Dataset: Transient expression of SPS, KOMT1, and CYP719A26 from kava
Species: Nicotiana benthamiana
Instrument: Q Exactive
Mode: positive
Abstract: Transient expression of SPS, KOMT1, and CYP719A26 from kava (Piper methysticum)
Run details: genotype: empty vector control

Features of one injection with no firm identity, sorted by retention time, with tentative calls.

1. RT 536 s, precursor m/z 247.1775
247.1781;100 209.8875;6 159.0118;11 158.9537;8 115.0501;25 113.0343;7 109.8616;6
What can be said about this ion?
Ion formula C13H24N2NaO+; adduct and structure open. Another ion of the same compound would help confirm this.

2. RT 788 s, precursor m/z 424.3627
239.1485;19 [C10H23O6+] 195.1227;5 [C8H19O5+] 177.1119;9 151.0962;6 [C6H15O4+] 133.0858;68 89.0596;100 85.1011;4 71.0855;5 [C5H11+] 57.0701;5 [C4H9+]
Identity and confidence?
Likely Laureth-5, CCCCCCCCCCCCOCCOCCOCCOCCOCCO or a close isomer (C22H46O6, [M+NH4]+).
Candidates for C22H46O6 [M+NH4]+, with the chance of each: Laureth-5, CCCCCCCCCCCCOCCOCCOCCOCCOCCO (0.48); CCCCCCCCCCC(C)OCCOCCOCCOCCOCCO (0.17); CCCCCCCCCC(CC)OCCOCCOCCOCCOCCO (0.09); CCCCCCCC(CCCC)OCCOCCOCCOCCOCCO (0.04); something else (0.22)

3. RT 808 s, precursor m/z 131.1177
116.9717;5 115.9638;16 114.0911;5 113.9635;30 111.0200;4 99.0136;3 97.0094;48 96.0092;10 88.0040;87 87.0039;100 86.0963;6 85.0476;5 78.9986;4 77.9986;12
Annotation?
C6H15N2O+; most likely C6H14N2O as [M+H]+. No structure assigned. Much of the strong signal is not assigned to this ion.
